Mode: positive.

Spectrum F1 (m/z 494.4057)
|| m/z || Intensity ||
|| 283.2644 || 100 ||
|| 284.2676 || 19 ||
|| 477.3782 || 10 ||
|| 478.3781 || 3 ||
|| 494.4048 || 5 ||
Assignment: The ion is C26H56NO7+. Much of the strong signal is not assigned to this ion. tR 7.6 min.

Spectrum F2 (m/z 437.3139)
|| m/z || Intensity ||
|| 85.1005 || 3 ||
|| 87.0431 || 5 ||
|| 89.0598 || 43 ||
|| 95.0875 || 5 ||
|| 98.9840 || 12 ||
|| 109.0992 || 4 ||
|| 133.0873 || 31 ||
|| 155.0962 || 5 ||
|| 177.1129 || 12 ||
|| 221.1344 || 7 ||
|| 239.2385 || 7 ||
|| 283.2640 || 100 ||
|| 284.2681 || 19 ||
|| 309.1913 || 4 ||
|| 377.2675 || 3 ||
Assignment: Small ions: 89.0598 C4H9O2+, 87.0431 C4H7O2+. Commonly read as 89.0598 (polyethylene glycol unit), though other structures fit. tR 7.4 min.

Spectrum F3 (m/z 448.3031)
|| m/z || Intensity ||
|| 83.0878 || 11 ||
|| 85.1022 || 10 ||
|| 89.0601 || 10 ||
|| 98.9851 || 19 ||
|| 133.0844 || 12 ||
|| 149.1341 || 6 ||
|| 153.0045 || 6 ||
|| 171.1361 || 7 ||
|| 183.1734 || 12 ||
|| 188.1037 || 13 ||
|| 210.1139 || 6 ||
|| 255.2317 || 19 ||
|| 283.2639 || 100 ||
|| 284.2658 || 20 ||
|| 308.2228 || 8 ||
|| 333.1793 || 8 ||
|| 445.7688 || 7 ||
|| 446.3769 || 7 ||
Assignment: Ion formula probably C26H42NO5+. This scan alone may not settle the call. Confidence 0.85. tR 7.4 min.

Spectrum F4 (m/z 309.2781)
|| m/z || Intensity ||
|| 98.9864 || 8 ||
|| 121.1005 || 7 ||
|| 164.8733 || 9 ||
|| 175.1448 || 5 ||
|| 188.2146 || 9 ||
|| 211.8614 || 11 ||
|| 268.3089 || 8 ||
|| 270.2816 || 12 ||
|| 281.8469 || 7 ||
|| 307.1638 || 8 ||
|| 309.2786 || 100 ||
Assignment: Ion formula probably C20H37O2+. This scan alone may not settle the call. tR 7.7 min.

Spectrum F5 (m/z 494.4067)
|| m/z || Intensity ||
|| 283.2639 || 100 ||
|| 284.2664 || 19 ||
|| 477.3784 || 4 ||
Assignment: The ion is C26H56NO7+. Much of the strong signal is not assigned to this ion. tR 7.6 min.

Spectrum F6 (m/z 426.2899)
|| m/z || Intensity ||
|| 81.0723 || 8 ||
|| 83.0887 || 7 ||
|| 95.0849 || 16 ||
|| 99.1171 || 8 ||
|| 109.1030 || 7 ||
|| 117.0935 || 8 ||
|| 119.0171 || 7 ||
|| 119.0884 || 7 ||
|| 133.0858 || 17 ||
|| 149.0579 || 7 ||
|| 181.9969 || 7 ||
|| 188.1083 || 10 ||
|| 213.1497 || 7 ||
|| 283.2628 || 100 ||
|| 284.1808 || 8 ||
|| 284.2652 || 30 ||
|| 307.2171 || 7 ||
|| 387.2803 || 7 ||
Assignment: Small ions: 99.1171 C7H15+, 95.0849 C7H11+. tR 7.4 min.

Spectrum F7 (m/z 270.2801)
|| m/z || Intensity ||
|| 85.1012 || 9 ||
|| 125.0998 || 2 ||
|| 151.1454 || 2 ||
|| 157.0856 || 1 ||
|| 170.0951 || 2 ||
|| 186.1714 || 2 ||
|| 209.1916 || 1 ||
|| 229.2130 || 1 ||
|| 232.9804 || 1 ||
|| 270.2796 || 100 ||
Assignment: The ion is C17H36NO+. This scan alone may not settle the call. tR 7.6 min.

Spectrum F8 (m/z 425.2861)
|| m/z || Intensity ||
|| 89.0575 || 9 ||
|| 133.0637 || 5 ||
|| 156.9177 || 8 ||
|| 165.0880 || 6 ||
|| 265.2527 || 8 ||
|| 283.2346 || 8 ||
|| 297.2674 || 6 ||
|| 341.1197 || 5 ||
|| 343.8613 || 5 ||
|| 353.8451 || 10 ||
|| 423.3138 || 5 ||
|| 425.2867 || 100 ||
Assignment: Ion formula probably C22H42NaO6+. This scan alone may not settle the call. tR 7.5 min.

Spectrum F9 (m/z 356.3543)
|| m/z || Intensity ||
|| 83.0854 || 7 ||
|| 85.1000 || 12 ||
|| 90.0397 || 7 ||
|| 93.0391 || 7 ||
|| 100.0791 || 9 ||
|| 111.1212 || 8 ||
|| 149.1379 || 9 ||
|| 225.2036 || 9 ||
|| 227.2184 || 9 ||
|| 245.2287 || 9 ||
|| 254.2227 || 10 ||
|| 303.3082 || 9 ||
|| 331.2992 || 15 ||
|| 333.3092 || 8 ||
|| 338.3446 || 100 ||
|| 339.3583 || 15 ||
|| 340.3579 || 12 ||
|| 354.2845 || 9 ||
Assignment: Fragments: 85.1000 C6H13+, 83.0854 C6H11+. Ion formula probably C22H46NO2+. tR 7.1 min.

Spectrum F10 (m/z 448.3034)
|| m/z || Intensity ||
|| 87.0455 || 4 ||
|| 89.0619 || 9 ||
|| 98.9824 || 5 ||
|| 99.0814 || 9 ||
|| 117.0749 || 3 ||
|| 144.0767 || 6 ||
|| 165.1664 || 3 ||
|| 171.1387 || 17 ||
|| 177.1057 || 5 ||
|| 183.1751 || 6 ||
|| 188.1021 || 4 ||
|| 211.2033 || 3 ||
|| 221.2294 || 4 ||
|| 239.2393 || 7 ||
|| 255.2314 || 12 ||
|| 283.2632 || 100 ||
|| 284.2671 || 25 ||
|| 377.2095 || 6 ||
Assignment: Ion formula probably C26H42NO5+. This scan alone may not settle the call. Confidence 0.85. tR 7.4 min.

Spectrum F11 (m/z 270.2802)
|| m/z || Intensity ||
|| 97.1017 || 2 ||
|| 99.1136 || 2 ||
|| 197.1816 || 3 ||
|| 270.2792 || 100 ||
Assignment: The ion is C17H36NO+. This scan alone may not settle the call. tR 7.6 min.

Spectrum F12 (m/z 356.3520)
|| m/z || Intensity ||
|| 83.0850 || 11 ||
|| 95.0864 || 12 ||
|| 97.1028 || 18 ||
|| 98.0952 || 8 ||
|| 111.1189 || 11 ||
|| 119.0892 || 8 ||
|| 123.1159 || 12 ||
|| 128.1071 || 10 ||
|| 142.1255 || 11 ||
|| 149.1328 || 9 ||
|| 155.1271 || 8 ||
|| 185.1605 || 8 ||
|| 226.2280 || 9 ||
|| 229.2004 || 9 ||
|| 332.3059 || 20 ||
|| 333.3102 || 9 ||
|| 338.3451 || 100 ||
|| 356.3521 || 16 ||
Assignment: Fragment formulas: 149.1328 C11H17+, 128.1071 C7H14NO+, 123.1159 C9H15+, 98.0952 C6H12N+, 83.0850 C6H11+. Ion formula probably C22H46NO2+. tR 7.1 min.

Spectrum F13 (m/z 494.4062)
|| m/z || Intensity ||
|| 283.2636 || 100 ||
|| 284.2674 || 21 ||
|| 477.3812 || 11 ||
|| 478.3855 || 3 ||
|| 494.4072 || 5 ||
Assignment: The ion is C26H56NO7+. Much of the strong signal is not assigned to this ion. tR 7.6 min.

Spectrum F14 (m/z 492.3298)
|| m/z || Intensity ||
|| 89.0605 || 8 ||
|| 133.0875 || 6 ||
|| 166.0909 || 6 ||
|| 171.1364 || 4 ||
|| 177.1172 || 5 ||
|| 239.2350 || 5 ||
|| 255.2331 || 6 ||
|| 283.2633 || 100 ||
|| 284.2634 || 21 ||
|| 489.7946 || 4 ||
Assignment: Ion formula probably C28H46NO6+. This scan alone may not settle the call. Confidence 0.74. tR 7.4 min.

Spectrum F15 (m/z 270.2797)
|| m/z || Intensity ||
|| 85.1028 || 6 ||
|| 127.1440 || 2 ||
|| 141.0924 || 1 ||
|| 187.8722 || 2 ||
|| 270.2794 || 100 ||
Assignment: Ion formula probably C17H36NO+. This scan alone may not settle the call. tR 7.6 min.

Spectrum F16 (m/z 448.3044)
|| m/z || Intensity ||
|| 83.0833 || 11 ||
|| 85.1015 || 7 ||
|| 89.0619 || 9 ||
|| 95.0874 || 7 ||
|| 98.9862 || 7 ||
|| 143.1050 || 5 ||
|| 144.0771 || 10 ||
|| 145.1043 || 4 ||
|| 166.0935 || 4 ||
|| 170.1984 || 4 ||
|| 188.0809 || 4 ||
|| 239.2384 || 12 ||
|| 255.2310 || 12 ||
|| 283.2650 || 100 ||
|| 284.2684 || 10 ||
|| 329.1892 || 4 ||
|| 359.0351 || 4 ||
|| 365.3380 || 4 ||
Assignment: Ion formula probably C26H42NO5+. This scan alone may not settle the call. tR 7.4 min.

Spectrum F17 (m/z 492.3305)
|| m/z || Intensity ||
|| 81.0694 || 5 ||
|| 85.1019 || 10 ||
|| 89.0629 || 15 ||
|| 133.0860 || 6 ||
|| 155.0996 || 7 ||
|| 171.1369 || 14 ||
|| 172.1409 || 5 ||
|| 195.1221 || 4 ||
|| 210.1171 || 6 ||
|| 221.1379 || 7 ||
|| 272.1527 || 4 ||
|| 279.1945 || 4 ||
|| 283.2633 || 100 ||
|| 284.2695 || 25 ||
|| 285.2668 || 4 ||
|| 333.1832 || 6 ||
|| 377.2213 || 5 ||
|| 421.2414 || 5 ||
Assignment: Ion formula probably C28H46NO6+. This scan alone may not settle the call. Confidence 0.73. tR 7.3 min.

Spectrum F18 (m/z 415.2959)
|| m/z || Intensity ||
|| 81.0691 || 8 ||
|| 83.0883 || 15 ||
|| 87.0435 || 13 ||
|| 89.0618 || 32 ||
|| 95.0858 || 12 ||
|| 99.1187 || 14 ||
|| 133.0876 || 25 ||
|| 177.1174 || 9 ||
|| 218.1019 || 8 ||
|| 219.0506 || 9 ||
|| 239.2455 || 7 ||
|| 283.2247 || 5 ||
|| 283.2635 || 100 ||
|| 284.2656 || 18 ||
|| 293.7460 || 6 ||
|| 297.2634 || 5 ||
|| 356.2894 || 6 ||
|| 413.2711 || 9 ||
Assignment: Small ions: 95.0858 C7H11+, 87.0435 C4H7O2+, 81.0691 C6H9+. tR 7.4 min.

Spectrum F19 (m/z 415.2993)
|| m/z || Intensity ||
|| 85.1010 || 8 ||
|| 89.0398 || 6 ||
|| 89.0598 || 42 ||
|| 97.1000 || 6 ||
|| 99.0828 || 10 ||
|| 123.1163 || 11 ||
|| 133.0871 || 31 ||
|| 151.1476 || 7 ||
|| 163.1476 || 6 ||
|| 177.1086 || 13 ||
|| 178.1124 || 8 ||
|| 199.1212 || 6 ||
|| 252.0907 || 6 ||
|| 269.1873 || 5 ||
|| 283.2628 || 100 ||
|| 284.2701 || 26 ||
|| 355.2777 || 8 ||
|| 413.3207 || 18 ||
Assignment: Small ions: 163.1476 C12H19+, 151.1476 C11H19+, 123.1163 C9H15+, 97.1000 C7H13+, 89.0598 C4H9O2+, 85.1010 C6H13+. Commonly read as 89.0598 (polyethylene glycol unit), though other structures fit. tR 7.4 min.

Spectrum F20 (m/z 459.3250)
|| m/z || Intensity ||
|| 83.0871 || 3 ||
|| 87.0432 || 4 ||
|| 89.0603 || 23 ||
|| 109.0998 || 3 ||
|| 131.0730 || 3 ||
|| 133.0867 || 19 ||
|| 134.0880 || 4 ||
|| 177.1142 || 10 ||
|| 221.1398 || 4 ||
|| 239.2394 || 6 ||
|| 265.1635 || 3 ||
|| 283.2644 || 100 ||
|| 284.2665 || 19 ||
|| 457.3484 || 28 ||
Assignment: Ion formula probably C27H43N2O4+. This scan alone may not settle the call. Confidence 0.67. tR 7.4 min.

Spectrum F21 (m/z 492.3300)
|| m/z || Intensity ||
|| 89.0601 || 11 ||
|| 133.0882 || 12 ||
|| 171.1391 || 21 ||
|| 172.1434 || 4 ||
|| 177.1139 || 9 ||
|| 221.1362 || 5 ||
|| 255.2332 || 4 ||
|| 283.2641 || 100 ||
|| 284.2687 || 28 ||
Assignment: Ion formula probably C28H46NO6+. This scan alone may not settle the call. Confidence 0.68. tR 7.3 min.

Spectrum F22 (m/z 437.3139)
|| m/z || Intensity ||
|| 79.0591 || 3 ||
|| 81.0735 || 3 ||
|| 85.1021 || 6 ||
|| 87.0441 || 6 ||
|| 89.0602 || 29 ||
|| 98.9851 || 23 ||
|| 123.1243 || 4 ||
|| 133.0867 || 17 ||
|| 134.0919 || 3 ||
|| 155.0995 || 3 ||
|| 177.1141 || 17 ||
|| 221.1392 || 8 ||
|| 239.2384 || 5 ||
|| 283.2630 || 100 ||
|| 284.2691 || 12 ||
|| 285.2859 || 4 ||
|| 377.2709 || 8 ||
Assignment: Small ions: 89.0602 C4H9O2+, 87.0441 C4H7O2+. Commonly read as 89.0602 (polyethylene glycol unit), though other structures fit. tR 7.4 min.

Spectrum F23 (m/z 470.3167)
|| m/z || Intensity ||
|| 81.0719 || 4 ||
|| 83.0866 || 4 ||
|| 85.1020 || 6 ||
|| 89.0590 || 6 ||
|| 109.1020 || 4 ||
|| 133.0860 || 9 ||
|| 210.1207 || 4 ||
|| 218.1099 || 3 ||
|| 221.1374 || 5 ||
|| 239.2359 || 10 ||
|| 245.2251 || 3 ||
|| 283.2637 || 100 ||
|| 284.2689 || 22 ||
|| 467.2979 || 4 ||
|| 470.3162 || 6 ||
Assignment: Small ions: 89.0590 C4H9O2+, 85.1020 C6H13+. tR 7.3 min.

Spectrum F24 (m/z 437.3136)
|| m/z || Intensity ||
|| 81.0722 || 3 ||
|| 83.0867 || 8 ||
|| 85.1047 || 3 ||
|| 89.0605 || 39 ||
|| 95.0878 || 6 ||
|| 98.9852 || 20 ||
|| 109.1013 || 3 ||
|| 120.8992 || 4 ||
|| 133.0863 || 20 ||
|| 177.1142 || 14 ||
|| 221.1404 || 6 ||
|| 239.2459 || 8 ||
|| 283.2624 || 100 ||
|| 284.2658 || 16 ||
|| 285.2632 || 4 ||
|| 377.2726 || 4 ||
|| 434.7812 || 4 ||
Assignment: Small ions: 89.0605 C4H9O2+. Commonly read as 89.0605 (polyethylene glycol unit), though other structures fit. tR 7.4 min.

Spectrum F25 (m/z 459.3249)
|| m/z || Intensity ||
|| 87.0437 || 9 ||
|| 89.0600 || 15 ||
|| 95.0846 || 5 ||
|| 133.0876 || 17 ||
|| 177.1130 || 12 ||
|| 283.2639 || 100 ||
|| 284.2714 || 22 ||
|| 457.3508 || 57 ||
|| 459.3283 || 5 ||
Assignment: Ion formula probably C27H43N2O4+. This scan alone may not settle the call. Confidence 0.58. tR 7.3 min.

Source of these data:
Species: Homo sapiens
MS platform: maXis
Study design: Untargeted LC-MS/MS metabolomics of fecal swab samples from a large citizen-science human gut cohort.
Material: feces
Extract: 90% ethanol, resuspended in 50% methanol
Study: AmericanGut3K dataset
Accession: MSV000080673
